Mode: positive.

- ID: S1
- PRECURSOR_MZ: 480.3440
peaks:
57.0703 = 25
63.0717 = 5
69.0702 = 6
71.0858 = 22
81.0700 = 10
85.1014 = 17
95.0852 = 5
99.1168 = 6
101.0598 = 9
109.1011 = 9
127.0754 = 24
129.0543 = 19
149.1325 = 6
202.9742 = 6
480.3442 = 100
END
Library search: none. Tentative formulas, best first: C24H51NO6P+ 0.73. Top candidate: [M+H]+ of C24H50NO6P. Low-mass fragments fit 127.0754 C7H11O2+, 71.0858 C5H11+, 57.0703 C4H9+. Retention 9.1 min.

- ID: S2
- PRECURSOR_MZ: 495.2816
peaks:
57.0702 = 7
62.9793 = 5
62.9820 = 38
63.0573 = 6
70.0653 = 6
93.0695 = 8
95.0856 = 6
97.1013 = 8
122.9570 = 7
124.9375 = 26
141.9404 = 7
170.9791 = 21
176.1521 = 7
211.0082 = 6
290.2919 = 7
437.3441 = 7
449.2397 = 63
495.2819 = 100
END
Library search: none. No formula scored well. Neutral losses: C2H6O to 449.2397. Low-mass fragments fit 97.1013 C7H13+, 93.0695 C7H9+, 57.0702 C4H9+. Retention 8.8 min.

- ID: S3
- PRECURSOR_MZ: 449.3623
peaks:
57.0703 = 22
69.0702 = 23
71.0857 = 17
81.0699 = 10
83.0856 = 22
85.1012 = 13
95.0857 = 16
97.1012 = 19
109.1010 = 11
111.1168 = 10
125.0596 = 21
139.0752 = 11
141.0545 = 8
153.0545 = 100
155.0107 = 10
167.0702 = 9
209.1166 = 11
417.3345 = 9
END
Ion formula probably C28H49O4+. Retention 9.0 min.

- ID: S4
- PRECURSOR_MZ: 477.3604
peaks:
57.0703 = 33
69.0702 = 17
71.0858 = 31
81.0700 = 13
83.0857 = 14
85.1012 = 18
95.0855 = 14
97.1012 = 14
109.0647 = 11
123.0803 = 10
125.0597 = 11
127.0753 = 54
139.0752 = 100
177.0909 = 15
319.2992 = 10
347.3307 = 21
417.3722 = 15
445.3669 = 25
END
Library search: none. Tentative formulas, best first: C26H53O5S+ 0.25. Low-mass fragments fit 127.0753 C7H11O2+, 71.0858 C5H11+, 57.0703 C4H9+. Retention 9.1 min.

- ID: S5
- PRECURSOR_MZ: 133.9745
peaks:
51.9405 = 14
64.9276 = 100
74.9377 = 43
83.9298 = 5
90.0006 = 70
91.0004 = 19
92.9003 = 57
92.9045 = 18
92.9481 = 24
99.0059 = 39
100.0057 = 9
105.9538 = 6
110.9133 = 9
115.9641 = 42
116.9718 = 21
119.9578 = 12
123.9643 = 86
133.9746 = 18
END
Likely inorganic or metal-containing ion. Retention 12.0 min.

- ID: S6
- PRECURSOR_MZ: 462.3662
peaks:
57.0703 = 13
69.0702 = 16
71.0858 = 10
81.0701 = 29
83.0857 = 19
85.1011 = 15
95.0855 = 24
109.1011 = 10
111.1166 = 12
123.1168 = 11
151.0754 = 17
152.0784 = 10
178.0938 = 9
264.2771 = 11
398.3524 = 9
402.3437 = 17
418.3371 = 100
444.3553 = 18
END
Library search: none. No formula scored well. Neutral losses: H2O to 444.3553. Low-mass fragments fit 95.0855 C7H11+, 83.0857 C6H11+, 81.0701 C6H9+. Retention 9.1 min.

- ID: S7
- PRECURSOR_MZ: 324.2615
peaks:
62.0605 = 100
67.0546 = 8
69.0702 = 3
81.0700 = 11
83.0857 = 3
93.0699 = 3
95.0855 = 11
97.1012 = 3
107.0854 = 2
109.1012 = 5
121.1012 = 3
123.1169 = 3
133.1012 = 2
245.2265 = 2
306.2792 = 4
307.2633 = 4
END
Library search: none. No formula scored well. Low-mass fragments fit 95.0855 C7H11+, 81.0700 C6H9+, 62.0605 C2H8NO+. Retention 7.0 min.

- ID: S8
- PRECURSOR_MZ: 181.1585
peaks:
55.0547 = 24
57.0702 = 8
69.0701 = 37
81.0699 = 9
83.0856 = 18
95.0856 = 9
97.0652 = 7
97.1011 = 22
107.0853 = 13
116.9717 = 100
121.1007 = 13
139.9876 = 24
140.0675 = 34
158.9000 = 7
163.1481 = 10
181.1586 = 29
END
The ion is C12H21O+. Retention 8.4 min.

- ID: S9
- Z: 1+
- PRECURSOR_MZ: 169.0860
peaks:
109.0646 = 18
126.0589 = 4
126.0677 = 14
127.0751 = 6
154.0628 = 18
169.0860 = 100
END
Ion C9H13O3+, likely [M+H]+ of C9H12O3; structure open. Retention 9.6 min.
Structure candidates for C9H12O3 [M+H]+, most likely first: 1,3,5-Trimethoxybenzene, COc1cc(OC)cc(OC)c1: 0.32 | 2-methoxy-3,5,6-trimethylpyran-4-one, COc1oc(C)c(C)c(=O)c1C: 0.10 | other: 0.58

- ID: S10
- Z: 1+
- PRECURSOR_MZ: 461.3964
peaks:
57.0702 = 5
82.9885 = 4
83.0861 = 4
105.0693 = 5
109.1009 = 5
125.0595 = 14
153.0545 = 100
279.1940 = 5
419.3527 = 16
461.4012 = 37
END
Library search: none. Tentative formulas, best first: C28H54NaO3+ 0.12. Low-mass fragments fit 153.0545 C8H9O3+, 125.0595 C7H9O2+, 109.1009 C8H13+. Retention 9.2 min.

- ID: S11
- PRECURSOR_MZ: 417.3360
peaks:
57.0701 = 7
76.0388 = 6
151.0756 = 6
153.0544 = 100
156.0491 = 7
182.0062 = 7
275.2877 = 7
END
Ion formula probably C27H45O3+. Retention 9.3 min.

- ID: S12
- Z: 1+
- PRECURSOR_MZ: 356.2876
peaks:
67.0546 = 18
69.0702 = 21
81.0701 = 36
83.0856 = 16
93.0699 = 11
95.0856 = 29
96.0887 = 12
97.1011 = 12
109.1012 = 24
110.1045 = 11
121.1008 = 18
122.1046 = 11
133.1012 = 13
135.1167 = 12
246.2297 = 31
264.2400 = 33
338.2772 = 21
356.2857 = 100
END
Likely the lipid MG 18:2 (C21H38O4, [M+H]+). What was isolated is the M+1 isotope of that ion. Retention 7.5 min.

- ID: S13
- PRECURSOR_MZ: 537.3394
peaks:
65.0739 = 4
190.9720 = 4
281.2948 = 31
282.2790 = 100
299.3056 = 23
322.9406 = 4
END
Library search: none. No formula scored well. Retention 9.1 min.

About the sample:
Source given for the study: environmental samples
Instrument: Q Exactive
Method: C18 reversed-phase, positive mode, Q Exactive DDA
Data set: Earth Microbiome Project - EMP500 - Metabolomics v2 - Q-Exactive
